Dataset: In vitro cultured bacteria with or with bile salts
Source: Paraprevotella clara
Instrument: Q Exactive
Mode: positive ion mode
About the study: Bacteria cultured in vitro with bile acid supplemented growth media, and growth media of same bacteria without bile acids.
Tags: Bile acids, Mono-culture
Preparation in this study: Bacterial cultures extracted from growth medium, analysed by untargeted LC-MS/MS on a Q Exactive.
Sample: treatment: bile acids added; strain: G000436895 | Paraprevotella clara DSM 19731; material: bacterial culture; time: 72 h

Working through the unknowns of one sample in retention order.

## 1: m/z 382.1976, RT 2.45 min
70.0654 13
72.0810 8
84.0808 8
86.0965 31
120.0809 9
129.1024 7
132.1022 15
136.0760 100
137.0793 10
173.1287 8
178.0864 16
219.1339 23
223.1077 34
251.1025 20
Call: [M+H]+ of C18H27N3O6; a weak lead is Tyr-Ser-Leu, CC(C)CC(NC(=O)C(CO)NC(=O)C(N)Cc1ccc(O)cc1)C(=O)O or something close to it.
Peak assignments: 70.0654: C4H8N+; 72.0810: C4H10N+; 84.0808: C5H10N+; 86.0965: C5H12N+; 120.0809: C8H10N+; 129.1024: C6H13N2O+; 132.1022: C6H14NO2+; 136.0760: C8H10NO+; 173.1287: C8H17N2O2+; 178.0864: C10H12NO2+; 219.1339: C9H19N2O4+; 223.1077: C11H15N2O3+; 251.1025: C12H15N2O4+
Ranked candidates for C18H27N3O6 [M+H]+: Tyr-Ser-Ile, CCC(C)C(NC(=O)C(CO)NC(=O)C(N)Cc1ccc(O)cc1)C(=O)O: 0.21; Tyr-Ser-Leu, CC(C)CC(NC(=O)C(CO)NC(=O)C(N)Cc1ccc(O)cc1)C(=O)O: 0.16; other: 0.63

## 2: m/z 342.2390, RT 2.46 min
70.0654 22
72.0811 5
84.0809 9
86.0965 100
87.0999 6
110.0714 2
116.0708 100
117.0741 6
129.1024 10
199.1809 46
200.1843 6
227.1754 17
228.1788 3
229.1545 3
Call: [M+H]+ of C17H31N3O4; a weak lead is Ile-Ile-Pro, CCC(C)C(N)C(=O)NC(C(=O)N1CCCC1C(=O)O)C(C)CC or something close to it. Class: Carboxylic acids and derivatives.
Peak assignments: 70.0654: C4H8N+; 72.0811: C4H10N+; 84.0809: C5H10N+; 86.0965: C5H12N+; 116.0708: C5H10NO2+; 129.1024: C6H13N2O+; 199.1809: C11H23N2O+; 227.1754: C12H23N2O2+
Ranked candidates for C17H31N3O4 [M+H]+: Ile-Ile-Pro, CCC(C)C(N)C(=O)NC(C(=O)N1CCCC1C(=O)O)C(C)CC: 0.25; Ile-Leu-Pro, CCC(C)C(N)C(=O)NC(CC(C)C)C(=O)N1CCCC1C(=O)O: 0.08; Leu-Ile-Pro, CCC(C)C(NC(=O)C(N)CC(C)C)C(=O)N1CCCC1C(=O)O: 0.05; Leu-Leu-Pro, CC(C)CC(N)C(=O)NC(CC(C)C)C(=O)N1CCCC1C(=O)O: 0.05; other: 0.57

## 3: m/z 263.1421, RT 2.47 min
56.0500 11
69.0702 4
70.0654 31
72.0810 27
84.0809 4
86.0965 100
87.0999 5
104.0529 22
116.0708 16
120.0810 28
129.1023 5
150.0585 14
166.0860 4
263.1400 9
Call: Ion C11H23N2O3S+, likely [M+H]+ of C11H22N2O3S; structure open. Class: Carboxylic acids and derivatives.
Peak assignments: 56.0500: C3H6N+; 70.0654: C4H8N+; 72.0810: C4H10N+; 86.0965: C5H12N+; 104.0529: C4H10NS+; 116.0708: C5H10NO2+; 120.0810: C8H10N+; 129.1023: C6H13N2O+; 150.0585: C5H12NO2S+; 166.0860: C9H12NO2+ (C2H11NOS lost); 263.1400: C11H23N2O3S+ (precursor)
Ranked candidates for C11H22N2O3S [M+H]+: Leu-met, CSCCC(NC(=O)C(N)CC(C)C)C(=O)O: 0.17; H-Ile-Met-OH, CCC(C)C(N)C(=O)NC(CCSC)C(=O)O: 0.07; other: 0.76

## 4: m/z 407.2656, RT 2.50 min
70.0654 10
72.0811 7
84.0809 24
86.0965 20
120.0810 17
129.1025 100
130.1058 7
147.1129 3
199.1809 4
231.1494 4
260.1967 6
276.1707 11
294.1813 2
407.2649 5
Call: Ion C21H35N4O4+, likely [M+H]+ of C21H34N4O4; structure open. Class: Polypeptides.
Peak assignments: 70.0654: C4H8N+; 72.0811: C4H10N+; 84.0809: C5H10N+; 86.0965: C5H12N+; 120.0810: C8H10N+; 129.1025: C6H13N2O+; 231.1494: C14H19N2O+; 260.1967: C12H26N3O3+; 276.1707: C15H22N3O2+; 407.2649: C21H35N4O4+ (precursor)
Ranked candidates for C21H34N4O4 [M+H]+: Lys-Leu-Phe, CC(C)CC(NC(=O)C(N)CCCCN)C(=O)NC(Cc1ccccc1)C(=O)O: 0.17; Lys-Ile-Phe, CCC(C)C(NC(=O)C(N)CCCCN)C(=O)NC(Cc1ccccc1)C(=O)O: 0.12; Leu-Lys-Phe, CC(C)CC(N)C(=O)NC(CCCCN)C(=O)NC(Cc1ccccc1)C(=O)O: 0.05; other: 0.66

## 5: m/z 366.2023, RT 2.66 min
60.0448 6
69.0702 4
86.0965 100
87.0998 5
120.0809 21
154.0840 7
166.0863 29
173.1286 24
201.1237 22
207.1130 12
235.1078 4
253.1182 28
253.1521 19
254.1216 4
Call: [M+H]+ of C18H27N3O5; a weak lead is Ile-Ser-Phe, CCC(C)C(N)C(=O)NC(CO)C(=O)NC(Cc1ccccc1)C(=O)O or something close to it. Class: Polypeptides.
Peak assignments: 60.0448: C2H6NO+; 69.0702: C5H9+; 86.0965: C5H12N+; 120.0809: C8H10N+; 166.0863: C9H12NO2+; 173.1286: C8H17N2O2+; 201.1237: C9H17N2O3+; 207.1130: C11H15N2O2+; 253.1182: C12H17N2O4+
Ranked candidates for C18H27N3O5 [M+H]+: Ile-Ser-Phe, CCC(C)C(N)C(=O)NC(CO)C(=O)NC(Cc1ccccc1)C(=O)O: 0.51; Leu-Ser-Phe, CC(C)CC(N)C(=O)NC(CO)C(=O)NC(Cc1ccccc1)C(=O)O: 0.12; other: 0.37

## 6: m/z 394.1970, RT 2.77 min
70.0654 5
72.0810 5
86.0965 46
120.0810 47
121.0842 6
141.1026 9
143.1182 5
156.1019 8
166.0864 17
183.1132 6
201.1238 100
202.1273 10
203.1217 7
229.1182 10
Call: [M+H]+ of C19H27N3O6; a weak lead is Asp-Ile-Phe, CCC(C)C(NC(=O)C(N)CC(=O)O)C(=O)NC(Cc1ccccc1)C(=O)O or something close to it. Class: Polypeptides.
Peak assignments: 70.0654: C4H8N+; 72.0810: C4H10N+; 86.0965: C5H12N+; 120.0810: C8H10N+; 141.1026: C7H13N2O+; 143.1182: C7H15N2O+; 156.1019: C8H14NO2+; 166.0864: C9H12NO2+; 183.1132: C9H15N2O2+; 201.1238: C9H17N2O3+; 229.1182: C10H17N2O4+
Ranked candidates for C19H27N3O6 [M+H]+: Asp-Ile-Phe, CCC(C)C(NC(=O)C(N)CC(=O)O)C(=O)NC(Cc1ccccc1)C(=O)O: 0.50; Asp-Leu-Phe, CC(C)CC(NC(=O)C(N)CC(=O)O)C(=O)NC(Cc1ccccc1)C(=O)O: 0.07; other: 0.43

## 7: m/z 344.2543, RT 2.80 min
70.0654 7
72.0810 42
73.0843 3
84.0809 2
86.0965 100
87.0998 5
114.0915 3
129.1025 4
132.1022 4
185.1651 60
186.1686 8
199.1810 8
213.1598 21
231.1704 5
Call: [M+H]+ of C17H33N3O4; a weak lead is Val-Leu-Ile, CCC(C)C(NC(=O)C(CC(C)C)NC(=O)C(N)C(C)C)C(=O)O or something close to it. Class: Polypeptides.
Peak assignments: 70.0654: C4H8N+; 72.0810: C4H10N+; 86.0965: C5H12N+; 132.1022: C6H14NO2+; 185.1651: C10H21N2O+; 199.1810: C11H23N2O+; 213.1598: C11H21N2O2+; 231.1704: C11H23N2O3+
Ranked candidates for C17H33N3O4 [M+H]+: Val-Ile-Ile, CCC(C)C(NC(=O)C(NC(=O)C(N)C(C)C)C(C)CC)C(=O)O: 0.06; Val-Ile-Leu, CCC(C)C(NC(=O)C(N)C(C)C)C(=O)NC(CC(C)C)C(=O)O: 0.04; Val-Leu-Ile, CCC(C)C(NC(=O)C(CC(C)C)NC(=O)C(N)C(C)C)C(=O)O: 0.03; other: 0.87

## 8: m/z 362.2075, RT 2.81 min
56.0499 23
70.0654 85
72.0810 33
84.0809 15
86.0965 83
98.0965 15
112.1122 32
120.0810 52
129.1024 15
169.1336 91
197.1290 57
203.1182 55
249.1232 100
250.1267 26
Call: Best ion formula, uncertain: C19H28N3O4+. A better scan would help confirm this.
Peak assignments: 56.0499: C3H6N+; 70.0654: C4H8N+; 72.0810: C4H10N+; 84.0809: C5H10N+; 86.0965: C5H12N+; 98.0965: C6H12N+; 112.1122: C7H14N+; 120.0810: C8H10N+; 129.1024: C6H13N2O+; 169.1336: C9H17N2O+; 197.1290: C10H17N2O2+; 203.1182: C12H15N2O+; 249.1232: C13H17N2O3+

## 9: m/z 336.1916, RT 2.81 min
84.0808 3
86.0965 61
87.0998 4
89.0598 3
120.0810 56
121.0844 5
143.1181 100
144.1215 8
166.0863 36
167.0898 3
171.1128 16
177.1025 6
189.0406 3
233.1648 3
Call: [M+H]+ of C17H25N3O4; a weak lead is Gly-Leu-Phe, CC(C)CC(NC(=O)CN)C(=O)NC(Cc1ccccc1)C(=O)O or something close to it.
Peak assignments: 86.0965: C5H12N+; 120.0810: C8H10N+; 143.1181: C7H15N2O+; 166.0863: C9H12NO2+; 171.1128: C8H15N2O2+; 177.1025: C10H13N2O+
Ranked candidates for C17H25N3O4 [M+H]+: Gly-Leu-Phe, CC(C)CC(NC(=O)CN)C(=O)NC(Cc1ccccc1)C(=O)O: 0.29; Gly-Phe-Leu, CC(C)CC(NC(=O)C(Cc1ccccc1)NC(=O)CN)C(=O)O: 0.05; Gly-Phe-Ile, CCC(C)C(NC(=O)C(Cc1ccccc1)NC(=O)CN)C(=O)O: 0.05; Gly-Ile-Phe, CCC(C)C(NC(=O)CN)C(=O)NC(Cc1ccccc1)C(=O)O: 0.05; other: 0.56

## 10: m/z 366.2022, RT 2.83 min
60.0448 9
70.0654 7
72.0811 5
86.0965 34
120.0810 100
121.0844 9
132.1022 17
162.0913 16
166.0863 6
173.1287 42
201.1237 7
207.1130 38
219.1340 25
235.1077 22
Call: [M+H]+ of C18H27N3O5; a weak lead is Leu-Ser-Phe, CC(C)CC(N)C(=O)NC(CO)C(=O)NC(Cc1ccccc1)C(=O)O or something close to it. Class: Polypeptides.
Peak assignments: 60.0448: C2H6NO+; 70.0654: C4H8N+; 72.0811: C4H10N+; 86.0965: C5H12N+; 120.0810: C8H10N+; 132.1022: C6H14NO2+; 162.0913: C10H12NO+; 166.0863: C9H12NO2+; 173.1287: C8H17N2O2+; 201.1237: C9H17N2O3+; 207.1130: C11H15N2O2+; 219.1340: C9H19N2O4+; 235.1077: C12H15N2O3+

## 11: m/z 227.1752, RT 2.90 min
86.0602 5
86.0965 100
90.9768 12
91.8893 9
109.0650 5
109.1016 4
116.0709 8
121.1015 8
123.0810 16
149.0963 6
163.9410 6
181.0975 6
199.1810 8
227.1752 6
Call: Best ion formula, uncertain: C12H23N2O2+.
Peak assignments: 86.0602: C4H8NO+; 86.0965: C5H12N+; 109.0650: C7H9O+; 109.1016: C8H13+; 116.0709: C5H10NO2+; 121.1015: C9H13+; 123.0810: C8H11O+; 149.0963: C10H13O+ (C2H10N2O lost); 199.1810: C11H23N2O+ (CO lost); 227.1752: C12H23N2O2+ (precursor)
Ranked candidates: Cyclo(L-leucyl-leucyl), CC(C)CC1NC(=O)C(CC(C)C)NC1=O as [M+H]+: 0.13; Leucylleucine, CC(C)CC(N)C(=O)NC(CC(C)C)C(=O)O as [M+H-H2O]+: 0.11; other: 0.76

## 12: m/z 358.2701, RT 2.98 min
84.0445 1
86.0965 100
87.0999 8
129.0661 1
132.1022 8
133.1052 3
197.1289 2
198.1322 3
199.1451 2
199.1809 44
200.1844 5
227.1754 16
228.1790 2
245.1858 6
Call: Ion C18H36N3O4+, likely [M+H]+ of C18H35N3O4; structure open.
Peak assignments: 86.0965: C5H12N+; 132.1022: C6H14NO2+; 199.1809: C11H23N2O+; 227.1754: C12H23N2O2+; 245.1858: C12H25N2O3+
Ranked candidates for C18H35N3O4 [M+H]+: Leu-leu-leu, CC(C)CC(N)C(=O)NC(CC(C)C)C(=O)NC(CC(C)C)C(=O)O: 0.15; Ile-Ile-Ile, CCC(C)C(N)C(=O)NC(C(=O)NC(C(=O)O)C(C)CC)C(C)CC: 0.04; other: 0.81

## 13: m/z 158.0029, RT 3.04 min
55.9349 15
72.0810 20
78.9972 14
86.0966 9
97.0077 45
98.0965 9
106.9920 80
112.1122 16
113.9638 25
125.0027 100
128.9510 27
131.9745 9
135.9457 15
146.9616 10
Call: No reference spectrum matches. No confident formula.

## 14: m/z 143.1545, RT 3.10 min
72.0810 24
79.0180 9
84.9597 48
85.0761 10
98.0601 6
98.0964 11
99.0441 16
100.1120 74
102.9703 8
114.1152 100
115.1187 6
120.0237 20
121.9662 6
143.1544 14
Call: Ion C8H19N2+, likely [M+H]+ of C8H18N2; structure open.
Peak assignments: 72.0810: C4H10N+ (C4H9N lost); 85.0761: C4H9N2+ (C4H10 lost); 98.0964: C6H12N+ (C2H7N lost); 100.1120: C6H14N+ (C2H5N lost); 143.1544: C8H19N2+ (precursor)

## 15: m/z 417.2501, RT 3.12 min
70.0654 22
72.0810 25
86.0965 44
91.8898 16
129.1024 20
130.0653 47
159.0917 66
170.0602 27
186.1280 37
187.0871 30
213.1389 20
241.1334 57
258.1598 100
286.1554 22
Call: [M+H]+ of C22H32N4O4; a weak lead is CCC(C)C(NC(=O)C(NC(=O)C(N)Cc1c[nH]c2ccccc12)C(C)C)C(=O)O or something close to it.
Peak assignments: 70.0654: C4H8N+; 72.0810: C4H10N+; 86.0965: C5H12N+; 129.1024: C6H13N2O+; 130.0653: C9H8N+; 159.0917: C10H11N2+; 170.0602: C11H8NO+; 186.1280: C13H16N+; 187.0871: C11H11N2O+; 213.1389: C14H17N2+; 241.1334: C15H17N2O+; 258.1598: C15H20N3O+; 286.1554: C16H20N3O2+
Ranked candidates for C22H32N4O4 [M+H]+: CCC(C)C(NC(=O)C(NC(=O)C(N)Cc1c[nH]c2ccccc12)C(C)C)C(=O)O: 0.37; CC(C)CC(NC(=O)C(NC(=O)C(N)Cc1c[nH]c2ccccc12)C(C)C)C(=O)O: 0.17; other: 0.46

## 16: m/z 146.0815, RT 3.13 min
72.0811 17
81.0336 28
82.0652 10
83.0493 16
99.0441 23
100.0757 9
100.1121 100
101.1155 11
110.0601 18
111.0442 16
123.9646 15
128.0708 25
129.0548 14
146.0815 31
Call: Best ion formula, uncertain: C6H12NO3+. A better scan would help confirm this.
Peak assignments: 72.0811: C4H10N+ (C2H2O3 lost); 81.0336: C5H5O+ (CH7NO2 lost); 82.0652: C5H8N+ (CH2O2 + H2O lost); 83.0493: C5H7O+ (CH5NO2 lost); 99.0441: C5H7O2+ (CH5NO lost); 100.0757: C5H10NO+ (CH2O2 lost); 110.0601: C6H8NO+ (2 H2O lost); 111.0442: C6H7O2+ (H2O + NH3 lost); 128.0708: C6H10NO2+ (H2O lost); 129.0548: C6H9O3+ (NH3 lost); 146.0815: C6H12NO3+ (precursor)

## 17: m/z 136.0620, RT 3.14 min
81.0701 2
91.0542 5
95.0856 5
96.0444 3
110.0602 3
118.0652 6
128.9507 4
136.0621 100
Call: Best ion formula, uncertain: C5H6N5+.

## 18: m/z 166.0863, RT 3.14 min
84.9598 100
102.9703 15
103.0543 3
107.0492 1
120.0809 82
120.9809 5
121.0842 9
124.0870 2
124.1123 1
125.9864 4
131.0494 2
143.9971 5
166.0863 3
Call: Ion formula C9H12NO2+; adduct and structure open. A better scan would help confirm this. Much of the strong signal is not assigned to this ion.

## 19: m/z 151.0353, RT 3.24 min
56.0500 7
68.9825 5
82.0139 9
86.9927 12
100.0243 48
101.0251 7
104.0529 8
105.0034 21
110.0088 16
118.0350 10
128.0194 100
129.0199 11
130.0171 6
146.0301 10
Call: Probably not a sample metabolite as such: magnesium adduct ion, MgC5H7N2O2+.

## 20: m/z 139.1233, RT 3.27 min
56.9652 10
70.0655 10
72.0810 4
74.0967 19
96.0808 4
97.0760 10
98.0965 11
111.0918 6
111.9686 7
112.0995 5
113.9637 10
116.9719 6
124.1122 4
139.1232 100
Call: Best ion formula, uncertain: C8H15N2+. A better scan would help confirm this.
Peak assignments: 70.0655: C4H8N+ (C4H7N lost); 72.0810: C4H10N+ (C4H5N lost); 74.0967: C4H12N+ (C4H3N lost); 96.0808: C6H10N+ (C2H5N lost); 97.0760: C5H9N2+ (C3H6 lost); 98.0965: C6H12N+ (C2H3N lost); 111.0918: C6H11N2+ (C2H4 lost); 139.1232: C8H15N2+ (precursor)

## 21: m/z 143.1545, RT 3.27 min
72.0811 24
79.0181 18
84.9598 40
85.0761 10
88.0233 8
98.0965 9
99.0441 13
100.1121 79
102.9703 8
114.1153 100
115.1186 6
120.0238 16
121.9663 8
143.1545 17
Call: Ion C8H19N2+, likely [M+H]+ of C8H18N2; structure open.
Peak assignments: 72.0811: C4H10N+ (C4H9N lost); 85.0761: C4H9N2+ (C4H10 lost); 98.0965: C6H12N+ (C2H7N lost); 100.1121: C6H14N+ (C2H5N lost); 143.1545: C8H19N2+ (precursor)

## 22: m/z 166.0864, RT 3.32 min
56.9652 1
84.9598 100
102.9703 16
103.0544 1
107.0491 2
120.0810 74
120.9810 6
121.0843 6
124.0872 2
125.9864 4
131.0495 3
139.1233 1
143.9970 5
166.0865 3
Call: Ion formula C9H12NO2+; adduct and structure open. A better scan would help confirm this. Much of the strong signal is not assigned to this ion.

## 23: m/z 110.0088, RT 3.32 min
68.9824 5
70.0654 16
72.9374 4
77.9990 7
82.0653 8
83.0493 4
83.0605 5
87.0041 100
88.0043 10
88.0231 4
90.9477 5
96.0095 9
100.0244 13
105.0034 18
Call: Probably not a sample metabolite as such: magnesium adduct ion, MgC3H4NO2+.

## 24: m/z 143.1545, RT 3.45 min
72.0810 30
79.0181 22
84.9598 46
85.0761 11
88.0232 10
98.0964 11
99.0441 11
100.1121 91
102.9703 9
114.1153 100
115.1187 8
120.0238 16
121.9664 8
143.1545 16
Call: Ion C8H19N2+, likely [M+H]+ of C8H18N2; structure open.
Peak assignments: 72.0810: C4H10N+ (C4H9N lost); 85.0761: C4H9N2+ (C4H10 lost); 98.0964: C6H12N+ (C2H7N lost); 100.1121: C6H14N+ (C2H5N lost); 143.1545: C8H19N2+ (precursor)

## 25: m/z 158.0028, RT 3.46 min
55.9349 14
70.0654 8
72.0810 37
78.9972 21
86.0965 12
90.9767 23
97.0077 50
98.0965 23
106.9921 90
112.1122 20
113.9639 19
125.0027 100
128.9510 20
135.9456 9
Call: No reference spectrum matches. No confident formula.

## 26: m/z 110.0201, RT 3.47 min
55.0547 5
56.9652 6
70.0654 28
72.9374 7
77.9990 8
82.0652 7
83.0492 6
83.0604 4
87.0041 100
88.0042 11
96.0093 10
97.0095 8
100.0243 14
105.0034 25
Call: Probably not a sample metabolite as such: magnesium adduct ion, MgC2H4N3O+.

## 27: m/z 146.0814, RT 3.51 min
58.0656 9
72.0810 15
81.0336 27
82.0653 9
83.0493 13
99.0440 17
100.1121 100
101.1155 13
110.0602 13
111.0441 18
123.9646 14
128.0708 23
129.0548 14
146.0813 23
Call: Ion C6H12NO3+, likely [M+H]+ of C6H11NO3; structure open.
Peak assignments: 58.0656: C3H8N+ (C3H4O3 lost); 72.0810: C4H10N+ (C2H2O3 lost); 81.0336: C5H5O+ (CH7NO2 lost); 82.0653: C5H8N+ (CH2O2 + H2O lost); 83.0493: C5H7O+ (CH5NO2 lost); 99.0440: C5H7O2+ (CH5NO lost); 110.0602: C6H8NO+ (2 H2O lost); 111.0441: C6H7O2+ (H2O + NH3 lost); 128.0708: C6H10NO2+ (H2O lost); 129.0548: C6H9O3+ (NH3 lost); 146.0813: C6H12NO3+ (precursor)

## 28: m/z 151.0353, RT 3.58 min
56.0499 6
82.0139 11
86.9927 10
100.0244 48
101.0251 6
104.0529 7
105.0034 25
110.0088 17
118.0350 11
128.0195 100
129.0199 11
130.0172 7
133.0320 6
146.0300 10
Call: Probably not a sample metabolite as such: magnesium adduct ion, MgC5H7N2O2+.

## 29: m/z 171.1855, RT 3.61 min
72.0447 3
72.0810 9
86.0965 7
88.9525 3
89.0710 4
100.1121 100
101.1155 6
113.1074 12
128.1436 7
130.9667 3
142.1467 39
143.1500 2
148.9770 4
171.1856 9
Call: Ion C10H23N2+, likely [M+H]+ of C10H22N2; structure open.
Peak assignments: 72.0810: C4H10N+ (C6H13N lost); 86.0965: C5H12N+ (C5H11N lost); 100.1121: C6H14N+ (C4H9N lost); 113.1074: C6H13N2+ (C4H10 lost); 128.1436: C8H18N+ (C2H5N lost); 171.1856: C10H23N2+ (precursor)
Ranked candidates for C10H22N2 [M+H]+: N,N,N',N'-tetraethylethene-1,2-diamine, CCN(C=CN(CC)CC)CC: 0.17; other: 0.83
